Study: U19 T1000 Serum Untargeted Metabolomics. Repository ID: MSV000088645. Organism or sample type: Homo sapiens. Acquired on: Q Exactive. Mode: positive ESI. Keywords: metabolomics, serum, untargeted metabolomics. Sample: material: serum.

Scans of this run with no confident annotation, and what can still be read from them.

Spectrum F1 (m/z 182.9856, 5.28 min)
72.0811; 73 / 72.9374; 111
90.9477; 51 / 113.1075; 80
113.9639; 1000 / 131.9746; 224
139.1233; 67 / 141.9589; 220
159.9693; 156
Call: Reads as inorganic or metal-containing ion. Estimated probability 0.80.

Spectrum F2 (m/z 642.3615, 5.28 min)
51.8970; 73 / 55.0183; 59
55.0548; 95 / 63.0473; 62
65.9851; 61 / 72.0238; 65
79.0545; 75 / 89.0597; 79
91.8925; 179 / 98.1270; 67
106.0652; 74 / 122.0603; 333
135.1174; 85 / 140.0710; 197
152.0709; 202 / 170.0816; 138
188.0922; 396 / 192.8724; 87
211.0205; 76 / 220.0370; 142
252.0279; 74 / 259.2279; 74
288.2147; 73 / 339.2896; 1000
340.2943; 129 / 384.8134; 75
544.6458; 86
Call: Fragments with one fitting formula: 170.0816 C8H12NO3+, 152.0709 C8H10NO2+, 140.0710 C7H10NO2+, 135.1174 C10H15+, 122.0603 C7H8NO+, 106.0652 C7H8N+, 89.0597 C4H9O2+, 79.0545 C6H7+, 55.0548 C4H7+, 55.0183 C3H3O+. No formula scored well. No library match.

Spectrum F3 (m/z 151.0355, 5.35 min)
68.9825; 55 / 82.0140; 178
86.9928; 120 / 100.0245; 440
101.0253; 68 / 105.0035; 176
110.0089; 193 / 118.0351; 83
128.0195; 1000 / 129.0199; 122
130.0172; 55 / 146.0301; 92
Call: Probably not a sample metabolite as such: magnesium adduct ion, MgC5H7N2O2+. Estimated probability 0.79.

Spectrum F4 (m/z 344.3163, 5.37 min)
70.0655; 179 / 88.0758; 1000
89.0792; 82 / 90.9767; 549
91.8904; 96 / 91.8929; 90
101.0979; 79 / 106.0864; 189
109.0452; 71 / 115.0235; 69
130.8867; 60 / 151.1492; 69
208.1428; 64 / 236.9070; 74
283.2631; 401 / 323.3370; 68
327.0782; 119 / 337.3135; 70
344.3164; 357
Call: Tentatively N,N-bis(2-hydroxyethyl)hexadecanamide, CCCCCCCCCCCCCCCC(=O)N(CCO)CCO or a related isomer (C20H41NO3, [M+H]+). Likely class: Fatty Acyls. Estimated probability 0.55.
Chance of each structure for C20H41NO3 [M+H]+: N,N-bis(2-hydroxyethyl)hexadecanamide, CCCCCCCCCCCCCCCC(=O)N(CCO)CCO 55%; 2-(2-hydroxyethylamino)ethyl hexadecanoate, CCCCCCCCCCCCCCCC(=O)OCCNCCO (in silico) 5%; none of these 40%
Fragment ions: 344.3164 precursor; 283.2631 C18H35O2+ (loss of C2H7NO); 151.1492 C11H19+ (loss of C9H23NO3); 106.0864 C4H12NO2+; 88.0758 C4H10NO+; 70.0655 C4H8N+

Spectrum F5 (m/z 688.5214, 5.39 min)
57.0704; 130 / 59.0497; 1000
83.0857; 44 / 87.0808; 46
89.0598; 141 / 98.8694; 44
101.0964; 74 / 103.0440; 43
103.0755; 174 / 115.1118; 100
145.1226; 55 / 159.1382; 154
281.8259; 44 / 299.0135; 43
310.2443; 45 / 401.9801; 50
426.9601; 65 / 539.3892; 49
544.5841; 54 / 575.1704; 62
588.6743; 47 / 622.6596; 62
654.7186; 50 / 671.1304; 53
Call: C34H74NO12+; most likely C34H70O12 as [M+NH4]+. No structure assigned. Likely class: Organooxygen compounds. Estimated probability 0.86.
Fragment ions: 159.1382 C9H19O2+; 145.1226 C8H17O2+; 115.1118 C7H15O+; 103.0755 C5H11O2+; 101.0964 C6H13O+; 89.0598 C4H9O2+; 87.0808 C5H11O+; 83.0857 C6H11+; 59.0497 C3H7O+; 57.0704 C4H9+

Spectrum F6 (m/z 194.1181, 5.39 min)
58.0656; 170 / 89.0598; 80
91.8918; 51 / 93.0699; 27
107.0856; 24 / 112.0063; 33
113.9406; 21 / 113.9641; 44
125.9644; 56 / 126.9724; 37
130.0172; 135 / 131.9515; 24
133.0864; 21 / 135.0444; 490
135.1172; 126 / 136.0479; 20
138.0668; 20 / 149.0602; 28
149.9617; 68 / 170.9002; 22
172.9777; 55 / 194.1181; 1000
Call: Tentative composition C11H16NO2+. Estimated probability 0.62.
Chance of each structure: (3-carboxyphenyl)methyl-trimethylazanium, C[N+](C)(C)Cc1cccc(C(=O)O)c1 as [M]+ 34%; (4-carboxyphenyl)methyl-trimethylazanium, C[N+](C)(C)Cc1ccc(C(=O)O)cc1 as [M]+ 12%; 1,3-Benzodioxolylbutanamine, CCC(N)Cc1ccc2c(c1)OCO2 as [M+H]+ 5%; none of these 49%
Fragment ions: 194.1181 precursor; 149.0602 C9H9O2+ (loss of C2H7N); 135.1172 C10H15+ (loss of CHNO2); 135.0444 C8H7O2+ (loss of C3H9N); 107.0856 C8H11+ (loss of C3H5NO2); 93.0699 C7H9+ (loss of C4H7NO2); 58.0656 C3H8N+ (loss of C8H8O2)

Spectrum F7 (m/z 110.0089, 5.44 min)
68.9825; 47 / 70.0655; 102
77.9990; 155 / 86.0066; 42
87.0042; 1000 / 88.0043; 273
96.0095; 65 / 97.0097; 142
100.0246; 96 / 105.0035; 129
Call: Probably not a sample metabolite as such: magnesium adduct ion, MgC3H4NO2+. Estimated probability 0.94.

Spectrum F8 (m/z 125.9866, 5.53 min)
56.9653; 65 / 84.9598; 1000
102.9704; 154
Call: Probably not a sample metabolite as such: calcium adduct ion, CaC3H4NO2+. Estimated probability 0.65.

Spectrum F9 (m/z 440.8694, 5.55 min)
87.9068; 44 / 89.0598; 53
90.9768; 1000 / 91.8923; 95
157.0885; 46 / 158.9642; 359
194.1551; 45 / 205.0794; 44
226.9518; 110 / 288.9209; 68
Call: Reads as inorganic or metal-containing ion. Estimated probability 0.80.

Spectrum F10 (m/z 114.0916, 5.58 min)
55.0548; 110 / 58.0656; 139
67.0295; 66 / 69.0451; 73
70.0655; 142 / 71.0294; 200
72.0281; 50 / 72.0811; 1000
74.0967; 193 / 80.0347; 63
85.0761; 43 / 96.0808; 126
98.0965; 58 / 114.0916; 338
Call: C6H12NO+; most likely C6H11NO as [M+H]+. No structure assigned. Estimated probability 0.87.
Chance of each structure for C6H11NO [M+H]+: 3-iminohexan-2-one, CCCC(=N)C(C)=O 8%; 2-Acetylpyrrolidine, CC(=O)C1CCCN1 5%; 5-iminohexan-2-one, CC(=N)CCC(C)=O 3%; none of these 84%
Fragment ions: 114.0916 precursor; 96.0808 C6H10N+ (loss of H2O); 72.0811 C4H10N+ (loss of C2H2O); 70.0655 C4H8N+ (loss of C2H4O); 58.0656 C3H8N+ (loss of C3H4O); 55.0548 C4H7+ (loss of C2H5NO)

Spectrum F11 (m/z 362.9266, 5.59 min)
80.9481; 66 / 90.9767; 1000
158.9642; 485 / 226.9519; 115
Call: Probably not a sample metabolite as such: salt cluster ion, C5H5O10Na6+. Estimated probability 0.94.

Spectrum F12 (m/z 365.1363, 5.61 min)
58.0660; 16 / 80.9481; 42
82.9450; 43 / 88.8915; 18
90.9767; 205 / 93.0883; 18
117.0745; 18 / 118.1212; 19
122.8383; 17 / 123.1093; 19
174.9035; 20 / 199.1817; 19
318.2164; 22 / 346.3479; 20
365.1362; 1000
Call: Tentative composition C20H22NaO5+. This ion alone may not settle the call.

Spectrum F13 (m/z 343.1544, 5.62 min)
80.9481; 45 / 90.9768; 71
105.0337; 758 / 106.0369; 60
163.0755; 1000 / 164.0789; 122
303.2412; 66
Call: [M+H]+ of C20H22O5; best candidate, uncertain: Di(propylene glycol) dibenzoate, CC(COCC(C)OC(=O)c1ccccc1)OC(=O)c1ccccc1. Likely class: Benzene and substituted derivatives. Estimated probability 0.60.
Chance of each structure for C20H22O5 [M+H]+: Di(propylene glycol) dibenzoate, CC(COCC(C)OC(=O)c1ccccc1)OC(=O)c1ccccc1 60%; 2-(2-benzoyloxypropoxy)propyl benzoate, CC(COC(=O)c1ccccc1)OCC(C)OC(=O)c1ccccc1 11%; 3-(3-benzoyloxypropoxy)propyl benzoate, O=C(OCCCOCCCOC(=O)c1ccccc1)c1ccccc1 10%; 2-(1-benzoyloxypropan-2-yloxy)propyl benzoate, CC(COC(=O)c1ccccc1)OC(C)COC(=O)c1ccccc1 9%; none of these 10%
Fragment ions: 163.0755 C10H11O2+ (loss of C10H12O3); 105.0337 C7H5O+

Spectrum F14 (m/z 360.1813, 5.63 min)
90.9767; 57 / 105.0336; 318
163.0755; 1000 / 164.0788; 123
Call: [M+NH4]+ of C20H22O5; probably Di(propylene glycol) dibenzoate, CC(COCC(C)OC(=O)c1ccccc1)OC(=O)c1ccccc1 or a near isomer. Likely class: Benzene and substituted derivatives. A better scan would help confirm this. Estimated probability 0.72.
Chance of each structure for C20H22O5 [M+NH4]+: Di(propylene glycol) dibenzoate, CC(COCC(C)OC(=O)c1ccccc1)OC(=O)c1ccccc1 41%; 2-(2-benzoyloxypropoxy)propyl benzoate, CC(COC(=O)c1ccccc1)OCC(C)OC(=O)c1ccccc1 15%; 2-(1-benzoyloxypropan-2-yloxy)propyl benzoate, CC(COC(=O)c1ccccc1)OC(C)COC(=O)c1ccccc1 7%; 3-(3-benzoyloxypropoxy)propyl benzoate, O=C(OCCCOCCCOC(=O)c1ccccc1)c1ccccc1 5%; none of these 32%
Fragment ions: 163.0755 C10H11O2+ (loss of C10H15NO3); 105.0336 C7H5O+

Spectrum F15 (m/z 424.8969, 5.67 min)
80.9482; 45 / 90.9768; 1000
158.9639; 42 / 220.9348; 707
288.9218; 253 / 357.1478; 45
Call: Reads as inorganic or metal-containing ion. A better scan would help confirm this. Estimated probability 0.78.

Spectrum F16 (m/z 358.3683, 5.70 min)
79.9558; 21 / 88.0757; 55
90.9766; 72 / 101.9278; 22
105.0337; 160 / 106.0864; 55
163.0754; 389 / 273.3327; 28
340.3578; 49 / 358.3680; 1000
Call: Composition C22H48NO2+; not identified further.
